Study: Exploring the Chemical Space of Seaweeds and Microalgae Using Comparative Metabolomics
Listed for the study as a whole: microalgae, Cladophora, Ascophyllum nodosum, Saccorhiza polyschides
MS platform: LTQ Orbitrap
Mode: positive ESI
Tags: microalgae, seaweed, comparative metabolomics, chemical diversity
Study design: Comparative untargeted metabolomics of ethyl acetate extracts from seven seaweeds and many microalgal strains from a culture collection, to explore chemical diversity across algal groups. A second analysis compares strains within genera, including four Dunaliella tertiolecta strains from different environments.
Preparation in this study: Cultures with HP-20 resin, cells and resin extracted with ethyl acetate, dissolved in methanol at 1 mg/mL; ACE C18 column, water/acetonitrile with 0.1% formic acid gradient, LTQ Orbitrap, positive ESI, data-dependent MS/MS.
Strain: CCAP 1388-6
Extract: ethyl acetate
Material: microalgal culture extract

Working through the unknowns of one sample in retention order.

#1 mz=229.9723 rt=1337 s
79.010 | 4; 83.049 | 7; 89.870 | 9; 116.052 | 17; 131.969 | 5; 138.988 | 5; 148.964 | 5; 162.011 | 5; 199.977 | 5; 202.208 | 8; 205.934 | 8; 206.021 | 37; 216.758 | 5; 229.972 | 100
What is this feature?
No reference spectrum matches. No confident formula.

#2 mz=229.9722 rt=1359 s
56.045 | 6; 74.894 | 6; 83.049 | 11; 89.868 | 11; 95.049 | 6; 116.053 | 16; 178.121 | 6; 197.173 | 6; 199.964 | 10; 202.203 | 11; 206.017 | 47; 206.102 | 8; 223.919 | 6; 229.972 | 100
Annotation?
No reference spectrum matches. No confident formula.

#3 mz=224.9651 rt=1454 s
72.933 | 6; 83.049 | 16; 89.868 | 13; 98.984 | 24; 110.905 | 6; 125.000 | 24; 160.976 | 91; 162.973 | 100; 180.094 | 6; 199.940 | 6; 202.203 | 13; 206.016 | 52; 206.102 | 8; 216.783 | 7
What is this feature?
Likely inorganic or metal-containing ion. Estimated probability 0.80.

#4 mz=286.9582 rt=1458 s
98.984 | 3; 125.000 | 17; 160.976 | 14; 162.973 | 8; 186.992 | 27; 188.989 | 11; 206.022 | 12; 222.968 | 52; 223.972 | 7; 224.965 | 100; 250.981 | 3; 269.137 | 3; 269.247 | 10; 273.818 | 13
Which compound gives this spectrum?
Ion formula probably C6H13Cl3O4P+. What was isolated is the M+2 isotope of that ion.

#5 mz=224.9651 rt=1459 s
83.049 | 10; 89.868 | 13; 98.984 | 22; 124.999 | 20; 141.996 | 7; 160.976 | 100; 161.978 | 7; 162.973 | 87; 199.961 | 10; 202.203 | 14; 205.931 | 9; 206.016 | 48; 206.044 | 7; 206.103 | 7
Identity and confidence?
Likely inorganic or metal-containing ion. Estimated probability 0.80.

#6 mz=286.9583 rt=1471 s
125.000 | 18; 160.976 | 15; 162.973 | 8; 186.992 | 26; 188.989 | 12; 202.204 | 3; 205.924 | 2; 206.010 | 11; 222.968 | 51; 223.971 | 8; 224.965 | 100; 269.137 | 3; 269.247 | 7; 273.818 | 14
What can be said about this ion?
Ion formula probably C6H13Cl3O4P+. What was isolated is the M+2 isotope of that ion.

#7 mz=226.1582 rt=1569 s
89.873 | 3; 134.096 | 43 [C9H12N+ (C7H8 lost)]; 135.099 | 6; 148.112 | 4; 149.120 | 9; 150.123 | 3; 170.096 | 100 [C12H12N+ (C4H8 lost)]; 171.099 | 24; 202.215 | 3; 205.942 | 2; 206.027 | 12; 211.135 | 9; 212.139 | 2; 226.158 | 68 [precursor]
What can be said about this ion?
Ion formula probably C16H20N+. A better scan would help confirm this. Estimated probability 0.54.

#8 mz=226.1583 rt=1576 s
83.049 | 3; 89.874 | 5; 134.096 | 41 [C9H12N+ (C7H8 lost)]; 135.100 | 12; 149.120 | 12 [C10H15N+•]; 170.096 | 100 [C12H12N+ (C4H8 lost)]; 171.099 | 44; 202.216 | 5; 205.942 | 4; 206.027 | 20; 206.114 | 3; 211.135 | 7; 212.138 | 4; 226.158 | 59 [precursor]
What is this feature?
Composition C16H20N+; not identified further. A better scan would help confirm this. Estimated probability 0.97.

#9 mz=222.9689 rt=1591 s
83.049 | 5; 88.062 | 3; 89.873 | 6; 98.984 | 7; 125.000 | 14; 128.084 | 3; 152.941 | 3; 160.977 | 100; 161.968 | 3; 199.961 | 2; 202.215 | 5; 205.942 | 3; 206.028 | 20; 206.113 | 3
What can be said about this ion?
Composition C4H10Cl2O4P+; not identified further. May be an in-source fragment.

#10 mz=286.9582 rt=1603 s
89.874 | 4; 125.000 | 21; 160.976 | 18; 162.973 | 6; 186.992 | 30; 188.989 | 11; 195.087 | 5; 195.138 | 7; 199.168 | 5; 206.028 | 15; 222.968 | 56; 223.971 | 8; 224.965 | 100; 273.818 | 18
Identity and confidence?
Ion formula probably C6H13Cl3O4P+. What was isolated is the M+2 isotope of that ion.

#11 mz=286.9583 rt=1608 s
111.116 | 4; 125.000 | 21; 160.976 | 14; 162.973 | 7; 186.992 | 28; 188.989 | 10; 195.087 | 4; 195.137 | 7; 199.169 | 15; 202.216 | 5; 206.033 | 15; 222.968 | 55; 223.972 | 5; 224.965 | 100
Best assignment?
Ion formula probably C6H13Cl3O4P+. What was isolated is the M+2 isotope of that ion.

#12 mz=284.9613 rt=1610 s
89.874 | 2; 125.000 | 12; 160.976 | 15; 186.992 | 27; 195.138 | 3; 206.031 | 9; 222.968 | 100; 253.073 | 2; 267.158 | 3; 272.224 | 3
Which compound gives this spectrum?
[M+H]+ of C6H12Cl3O4P; a weak lead is Tris(2-chloroethyl) phosphate, O=P(OCCCl)(OCCCl)OCCCl or something close to it. Estimated probability 0.54.
Structure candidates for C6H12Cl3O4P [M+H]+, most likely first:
- Tris(2-chloroethyl) phosphate, O=P(OCCCl)(OCCCl)OCCCl 0.42
- something else 0.58

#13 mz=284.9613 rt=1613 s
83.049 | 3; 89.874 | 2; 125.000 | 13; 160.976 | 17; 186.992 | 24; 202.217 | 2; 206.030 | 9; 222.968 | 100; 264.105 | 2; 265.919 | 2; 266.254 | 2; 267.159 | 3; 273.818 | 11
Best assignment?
Ion formula probably C6H13Cl3O4P+. The call may need more than this one scan. Estimated probability 0.82.
Structure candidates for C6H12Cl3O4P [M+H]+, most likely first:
- Tris(2-chloroethyl) phosphate, O=P(OCCCl)(OCCCl)OCCCl 0.51
- something else 0.49

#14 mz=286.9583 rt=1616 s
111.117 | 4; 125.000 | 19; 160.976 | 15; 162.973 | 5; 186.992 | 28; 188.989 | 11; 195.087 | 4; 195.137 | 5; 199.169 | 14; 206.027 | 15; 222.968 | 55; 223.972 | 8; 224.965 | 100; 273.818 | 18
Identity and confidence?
Likely inorganic or metal-containing ion. Estimated probability 0.80.

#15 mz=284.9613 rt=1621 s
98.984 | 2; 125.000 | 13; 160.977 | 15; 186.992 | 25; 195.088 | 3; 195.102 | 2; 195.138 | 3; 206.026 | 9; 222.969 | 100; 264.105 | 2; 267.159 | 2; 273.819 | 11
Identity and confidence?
[M+H]+ of C6H12Cl3O4P; a weak lead is Tris(2-chloroethyl) phosphate, O=P(OCCCl)(OCCCl)OCCCl or something close to it. Estimated probability 0.54.
Structure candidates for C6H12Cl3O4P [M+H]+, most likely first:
- Tris(2-chloroethyl) phosphate, O=P(OCCCl)(OCCCl)OCCCl 0.42
- something else 0.58

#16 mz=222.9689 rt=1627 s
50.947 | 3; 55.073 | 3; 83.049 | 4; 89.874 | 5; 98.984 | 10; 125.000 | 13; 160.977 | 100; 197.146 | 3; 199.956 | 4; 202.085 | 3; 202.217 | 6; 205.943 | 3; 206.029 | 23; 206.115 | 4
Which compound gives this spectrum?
Composition C4H10Cl2O4P+; not identified further. May be an in-source fragment.

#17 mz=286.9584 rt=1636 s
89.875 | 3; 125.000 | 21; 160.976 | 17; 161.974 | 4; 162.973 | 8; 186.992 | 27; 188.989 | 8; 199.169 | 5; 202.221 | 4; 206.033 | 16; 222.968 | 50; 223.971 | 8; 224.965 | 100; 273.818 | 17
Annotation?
Likely inorganic or metal-containing ion. Estimated probability 0.80.

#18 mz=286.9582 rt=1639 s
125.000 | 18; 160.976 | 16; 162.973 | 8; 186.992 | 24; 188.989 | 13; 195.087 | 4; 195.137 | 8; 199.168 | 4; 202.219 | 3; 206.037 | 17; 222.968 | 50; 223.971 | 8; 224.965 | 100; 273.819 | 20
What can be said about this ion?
Likely inorganic or metal-containing ion. Estimated probability 0.80.

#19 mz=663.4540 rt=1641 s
206.036 | 3; 273.819 | 3; 391.284 | 2; 551.329 | 21 [C34H48O4P+ (C8H16 lost)]; 552.333 | 7; 607.392 | 100 [C38H56O4P+ (C4H8 lost)]; 608.395 | 33
Identity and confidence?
Likely Tris(2,4-di-tert-butylphenyl)phosphate, CC(C)(C)c1ccc(OP(=O)(Oc2ccc(C(C)(C)C)cc2C(C)(C)C)Oc2ccc(C(C)(C)C)cc2C(C)(C)C)c(C(C)(C)C)c1 or a close isomer (C42H63O4P, [M+H]+). Likely class: Organic phosphoric acids and derivatives. Estimated probability 0.75.
Structure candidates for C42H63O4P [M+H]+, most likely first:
- Tris(2,4-di-tert-butylphenyl)phosphate, CC(C)(C)c1ccc(OP(=O)(Oc2ccc(C(C)(C)C)cc2C(C)(C)C)Oc2ccc(C(C)(C)C)cc2C(C)(C)C)c(C(C)(C)C)c1 0.37
- something else 0.63

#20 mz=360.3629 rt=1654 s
116.053 | 11; 152.013 | 3; 172.115 | 3; 195.137 | 4; 206.032 | 8; 207.091 | 3; 229.972 | 28; 231.971 | 12; 268.299 | 100 [C18H38N+ (C7H8 lost)]; 269.303 | 17; 273.818 | 11; 283.035 | 7; 285.033 | 4; 342.299 | 7
Annotation?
Likely Cetalkonium, CCCCCCCCCCCCCCCC[N+](C)(C)Cc1ccccc1 or a close isomer (C25H46N, [M]+). Likely class: Benzene and substituted derivatives. Estimated probability 0.81.
Structure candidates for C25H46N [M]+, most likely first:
- Cetalkonium, CCCCCCCCCCCCCCCC[N+](C)(C)Cc1ccccc1 0.81
- something else 0.19

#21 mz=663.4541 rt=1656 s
206.030 | 3; 273.819 | 3; 391.284 | 2; 551.329 | 20 [C34H48O4P+ (C8H16 lost)]; 552.332 | 7; 607.392 | 100 [C38H56O4P+ (C4H8 lost)]; 608.394 | 33
Annotation?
Likely Tris(2,4-di-tert-butylphenyl)phosphate, CC(C)(C)c1ccc(OP(=O)(Oc2ccc(C(C)(C)C)cc2C(C)(C)C)Oc2ccc(C(C)(C)C)cc2C(C)(C)C)c(C(C)(C)C)c1 or a close isomer (C42H63O4P, [M+H]+). Likely class: Organic phosphoric acids and derivatives. Estimated probability 0.75.
Structure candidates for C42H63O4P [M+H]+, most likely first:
- Tris(2,4-di-tert-butylphenyl)phosphate, CC(C)(C)c1ccc(OP(=O)(Oc2ccc(C(C)(C)C)cc2C(C)(C)C)Oc2ccc(C(C)(C)C)cc2C(C)(C)C)c(C(C)(C)C)c1 0.37
- something else 0.63

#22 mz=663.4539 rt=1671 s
206.027 | 2; 273.820 | 3; 551.329 | 21 [C34H48O4P+ (C8H16 lost)]; 552.333 | 8; 607.392 | 100 [C38H56O4P+ (C4H8 lost)]; 608.395 | 33
Annotation?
Likely Tris(2,4-di-tert-butylphenyl)phosphate, CC(C)(C)c1ccc(OP(=O)(Oc2ccc(C(C)(C)C)cc2C(C)(C)C)Oc2ccc(C(C)(C)C)cc2C(C)(C)C)c(C(C)(C)C)c1 or a close isomer (C42H63O4P, [M+H]+). Likely class: Organic phosphoric acids and derivatives. Estimated probability 0.75.
Structure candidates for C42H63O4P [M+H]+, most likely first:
- Tris(2,4-di-tert-butylphenyl)phosphate, CC(C)(C)c1ccc(OP(=O)(Oc2ccc(C(C)(C)C)cc2C(C)(C)C)Oc2ccc(C(C)(C)C)cc2C(C)(C)C)c(C(C)(C)C)c1 0.37
- something else 0.63

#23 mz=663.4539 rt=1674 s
206.032 | 2; 391.284 | 2; 551.329 | 23 [C34H48O4P+ (C8H16 lost)]; 552.332 | 7; 607.391 | 100 [C38H56O4P+ (C4H8 lost)]; 608.394 | 34
Which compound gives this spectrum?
Likely Tris(2,4-di-tert-butylphenyl)phosphate, CC(C)(C)c1ccc(OP(=O)(Oc2ccc(C(C)(C)C)cc2C(C)(C)C)Oc2ccc(C(C)(C)C)cc2C(C)(C)C)c(C(C)(C)C)c1 or a close isomer (C42H63O4P, [M+H]+). Likely class: Organic phosphoric acids and derivatives. Estimated probability 0.81.
Structure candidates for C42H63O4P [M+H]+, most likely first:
- Tris(2,4-di-tert-butylphenyl)phosphate, CC(C)(C)c1ccc(OP(=O)(Oc2ccc(C(C)(C)C)cc2C(C)(C)C)Oc2ccc(C(C)(C)C)cc2C(C)(C)C)c(C(C)(C)C)c1 0.43
- something else 0.57

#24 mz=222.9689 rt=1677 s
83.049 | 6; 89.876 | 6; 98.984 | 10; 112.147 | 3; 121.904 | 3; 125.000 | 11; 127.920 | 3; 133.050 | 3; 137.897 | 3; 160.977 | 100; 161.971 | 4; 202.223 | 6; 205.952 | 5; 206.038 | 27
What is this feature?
Composition C4H10Cl2O4P+; not identified further. May be an in-source fragment.

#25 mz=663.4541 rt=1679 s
206.035 | 2; 273.819 | 3; 391.284 | 2; 551.329 | 21 [C34H48O4P+ (C8H16 lost)]; 552.332 | 8; 607.392 | 100 [C38H56O4P+ (C4H8 lost)]; 608.394 | 32
Identity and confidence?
Likely Tris(2,4-di-tert-butylphenyl)phosphate, CC(C)(C)c1ccc(OP(=O)(Oc2ccc(C(C)(C)C)cc2C(C)(C)C)Oc2ccc(C(C)(C)C)cc2C(C)(C)C)c(C(C)(C)C)c1 or a close isomer (C42H63O4P, [M+H]+). Likely class: Organic phosphoric acids and derivatives. Estimated probability 0.75.
Structure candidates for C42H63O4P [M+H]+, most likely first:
- Tris(2,4-di-tert-butylphenyl)phosphate, CC(C)(C)c1ccc(OP(=O)(Oc2ccc(C(C)(C)C)cc2C(C)(C)C)Oc2ccc(C(C)(C)C)cc2C(C)(C)C)c(C(C)(C)C)c1 0.37
- something else 0.63

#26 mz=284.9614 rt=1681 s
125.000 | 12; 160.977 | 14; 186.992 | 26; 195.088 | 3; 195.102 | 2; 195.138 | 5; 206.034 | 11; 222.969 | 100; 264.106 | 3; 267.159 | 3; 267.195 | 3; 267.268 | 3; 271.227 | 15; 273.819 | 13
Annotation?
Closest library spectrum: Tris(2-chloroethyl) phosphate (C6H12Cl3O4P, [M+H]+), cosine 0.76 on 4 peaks; too weak to name it. No confident formula.

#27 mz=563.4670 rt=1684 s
181.049 | 3; 202.222 | 4; 205.947 | 4; 206.033 | 18; 209.117 | 14 [C12H17O3+]; 237.112 | 74 [C13H17O4+]; 265.179 | 3; 273.819 | 20; 284.079 | 6; 293.175 | 100 [C17H25O4+]; 391.284 | 13 [C24H39O4+ (C11H24O lost)]; 391.321 | 4 [C25H43O3+ (C10H20O2 lost)]; 449.937 | 3; 507.404 | 61 [C31H55O5+ (C4H8 lost)]
Which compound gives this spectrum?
Ion formula probably C35H63O5+. Estimated probability 0.57.

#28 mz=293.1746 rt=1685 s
89.877 | 4; 195.088 | 5; 195.102 | 4; 195.138 | 6 [C12H19O2+ (C5H6O2 lost)]; 202.221 | 6; 205.945 | 5; 206.031 | 20; 206.117 | 4; 209.116 | 3; 237.112 | 100 [C13H17O4+ (C4H8 lost)]; 253.093 | 3; 265.180 | 5 [C16H25O3+ (CO lost)]; 273.819 | 22; 284.079 | 4
What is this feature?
Ion formula probably C17H25O4+. Estimated probability 0.59.

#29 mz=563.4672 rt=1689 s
181.049 | 3; 202.220 | 3; 206.026 | 3; 206.035 | 15; 209.117 | 16 [C12H17O3+]; 237.112 | 71 [C13H17O4+]; 273.819 | 19; 284.079 | 3; 293.174 | 100 [C17H25O4+]; 391.208 | 4; 391.246 | 3; 391.284 | 12 [C24H39O4+ (C11H24O lost)]; 391.319 | 7; 507.404 | 62 [C31H55O5+ (C4H8 lost)]
Annotation?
Ion formula probably C35H63O5+. Estimated probability 0.57.
